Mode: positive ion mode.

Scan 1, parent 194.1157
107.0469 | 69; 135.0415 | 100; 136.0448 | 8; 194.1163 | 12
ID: Best ion formula, uncertain: C11H16NO2+. This scan alone may not settle the call. Some main peaks are unassigned, so the spectrum may be mixed. RT = 0.2 min

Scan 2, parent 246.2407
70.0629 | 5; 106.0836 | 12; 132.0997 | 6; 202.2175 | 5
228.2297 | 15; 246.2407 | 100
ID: The ion is C14H32NO2+. This scan alone may not settle the call. RT = 4.4 min

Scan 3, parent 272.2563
86.0582 | 8; 100.0734 | 17; 254.2458 | 100 C16H32NO+ (H2O lost); 255.2473 | 17
272.2570 | 24 C16H34NO2+ precursor
ID: Best ion formula, uncertain: C16H34NO2+. This scan alone may not settle the call. Confidence 0.84. RT = 5.2 min

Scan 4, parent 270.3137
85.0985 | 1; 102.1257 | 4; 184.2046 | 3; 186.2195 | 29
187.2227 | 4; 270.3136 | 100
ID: The ion is C18H40N+. This scan alone may not settle the call. RT = 5.9 min

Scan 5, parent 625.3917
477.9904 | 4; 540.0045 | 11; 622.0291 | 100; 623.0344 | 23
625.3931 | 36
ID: The ion is C32H58NaO10+. Another ion of the same compound would help confirm this. Some main peaks are unassigned, so the spectrum may be mixed. RT = 6.6 min

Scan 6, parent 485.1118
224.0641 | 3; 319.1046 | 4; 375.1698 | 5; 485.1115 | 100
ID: The ion is C23H21F3N2NaO3S+. Another ion of the same compound would help confirm this. Confidence 0.90. RT = 7.6 min

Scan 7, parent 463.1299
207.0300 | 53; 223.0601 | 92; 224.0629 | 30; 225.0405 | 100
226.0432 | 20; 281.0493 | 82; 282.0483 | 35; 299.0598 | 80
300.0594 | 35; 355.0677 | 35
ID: No annotation. RT = 7.6 min

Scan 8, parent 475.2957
147.1093 | 4; 251.0456 | 100 C12H12O4P+; 252.0487 | 18; 307.1080 | 76 C16H20O4P+
308.1138 | 12; 363.1710 | 56 C20H28O4P+; 364.1748 | 24; 420.2317 | 5
ID: C28H44O4P+; most likely C28H43O4P as [M+H]+. No structure assigned. Class: Organic phosphoric acids and derivatives. Confidence 0.90. RT = 7.8 min.
Structure candidates for C28H43O4P [M+H]+, most likely first: bis(2,4-ditert-butylphenyl) hydrogen phosphate, CC(C)(C)c1ccc(OP(=O)(O)Oc2ccc(C(C)(C)C)cc2C(C)(C)C)c(C(C)(C)C)c1 (0.30); bis(2,6-ditert-butylphenyl) hydrogen phosphate, CC(C)(C)c1cccc(C(C)(C)C)c1OP(=O)(O)Oc1c(C(C)(C)C)cccc1C(C)(C)C (0.07); CC(C)(C)CC(C)(C)c1ccc(OP(=O)(O)Oc2ccc(C(C)(C)CC(C)(C)C)cc2)cc1 (0.04); bis(3,5-ditert-butylphenyl) hydrogen phosphate, CC(C)(C)c1cc(OP(=O)(O)Oc2cc(C(C)(C)C)cc(C(C)(C)C)c2)cc(C(C)(C)C)c1 (0.03); not listed (0.56)

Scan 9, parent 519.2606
307.1108 | 7; 363.1747 | 15 C27H23O+; 519.2587 | 100 C32H36N2NaO3+ precursor
ID: Best ion formula, uncertain: C32H36N2NaO3+. Another ion of the same compound would help confirm this. Confidence 0.77. RT = 7.9 min

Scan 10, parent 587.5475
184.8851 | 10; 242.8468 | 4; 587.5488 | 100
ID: The ion is C36H72N2NaO2+. Another ion of the same compound would help confirm this. RT = 9.1 min

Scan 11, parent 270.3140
85.0984 | 4; 118.9652 | 5; 184.2073 | 4 C12H26N+ (C6H14 lost); 186.2198 | 56 C12H28N+ (C6H12 lost)
187.2224 | 6; 188.2258 | 4; 254.2428 | 8; 270.3137 | 100 C18H40N+ precursor
ID: The ion is C18H40N+. Class: Organonitrogen compounds. This scan alone may not settle the call. Confidence 0.96. RT = 10.7 min

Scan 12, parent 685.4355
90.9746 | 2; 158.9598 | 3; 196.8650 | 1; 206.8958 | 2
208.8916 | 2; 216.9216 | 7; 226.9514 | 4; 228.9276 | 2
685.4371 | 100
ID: The ion is C42H63NaO4P+. Another ion of the same compound would help confirm this. RT = 10.9 min

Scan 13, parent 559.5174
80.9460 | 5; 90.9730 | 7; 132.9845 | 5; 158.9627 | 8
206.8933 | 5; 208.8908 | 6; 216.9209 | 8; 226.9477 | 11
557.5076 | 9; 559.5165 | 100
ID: Reads as inorganic or metal-containing ion. Confidence 0.80. RT = 11.1 min

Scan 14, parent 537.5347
281.2929 | 18 C18H37N2+; 282.2775 | 100 C18H36NO+; 283.2809 | 20; 299.3041 | 21 C18H39N2O+
300.3062 | 5
ID: [M+H]+ of C34H68N2O2; a weak lead is N-[2-(hexadecanoylamino)ethyl]hexadecanamide, CCCCCCCCCCCCCCCC(=O)NCCNC(=O)CCCCCCCCCCCCCCC or something close to it. Class: Fatty Acyls. Confidence 0.68. RT = 11.3 min.
Structure candidates for C34H68N2O2 [M+H]+, most likely first: N-[2-(hexadecanoylamino)ethyl]hexadecanamide, CCCCCCCCCCCCCCCC(=O)NCCNC(=O)CCCCCCCCCCCCCCC (0.68); not listed (0.32)

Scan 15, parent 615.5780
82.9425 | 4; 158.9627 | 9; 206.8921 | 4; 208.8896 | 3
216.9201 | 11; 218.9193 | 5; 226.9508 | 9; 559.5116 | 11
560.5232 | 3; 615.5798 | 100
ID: Reads as inorganic or metal-containing ion. Confidence 0.80. RT = 11.4 min

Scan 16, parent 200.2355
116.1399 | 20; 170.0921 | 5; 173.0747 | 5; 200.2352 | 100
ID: Best ion formula, uncertain: C13H30N+. This scan alone may not settle the call. RT = 12.1 min

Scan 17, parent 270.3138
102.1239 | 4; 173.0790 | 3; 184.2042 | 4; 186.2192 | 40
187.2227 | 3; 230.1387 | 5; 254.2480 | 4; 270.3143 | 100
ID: The ion is C18H40N+. This scan alone may not settle the call. RT = 12.1 min

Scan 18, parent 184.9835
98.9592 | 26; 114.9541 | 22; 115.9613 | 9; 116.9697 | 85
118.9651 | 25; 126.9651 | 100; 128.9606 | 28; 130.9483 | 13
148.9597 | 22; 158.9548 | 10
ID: Reads as inorganic or metal-containing ion. Confidence 0.80. RT = 12.2 min

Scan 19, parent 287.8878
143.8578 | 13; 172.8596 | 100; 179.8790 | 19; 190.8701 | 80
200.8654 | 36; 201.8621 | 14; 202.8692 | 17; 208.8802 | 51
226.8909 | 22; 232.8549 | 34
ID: Reads as inorganic or metal-containing ion. Confidence 0.80. RT = 12.4 min

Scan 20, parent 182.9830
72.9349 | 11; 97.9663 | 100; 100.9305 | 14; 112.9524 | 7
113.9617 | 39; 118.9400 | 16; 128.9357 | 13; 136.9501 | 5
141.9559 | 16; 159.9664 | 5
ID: Reads as inorganic or metal-containing ion. Confidence 0.80. RT = 12.4 min

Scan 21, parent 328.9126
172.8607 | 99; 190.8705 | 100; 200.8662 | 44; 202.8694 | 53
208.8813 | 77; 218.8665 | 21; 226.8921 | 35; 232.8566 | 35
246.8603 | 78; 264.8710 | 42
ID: Reads as inorganic or metal-containing ion. Confidence 0.80. RT = 12.5 min

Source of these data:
Instrument: maXis
Study design: Fecal samples from people with HIV who use opioids and methamphetamine were profiled by untargeted metabolomics. Each sample was run with and without a buffer, alongside blanks and standard mixes. The design mainly compares the two preparations.
Run type: blank
Method: C18 RP-UHPLC, Bruker maXis Impact
Data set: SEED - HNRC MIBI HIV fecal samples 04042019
Keywords: CMI, SEED, HIV, fecal, Human
MassIVE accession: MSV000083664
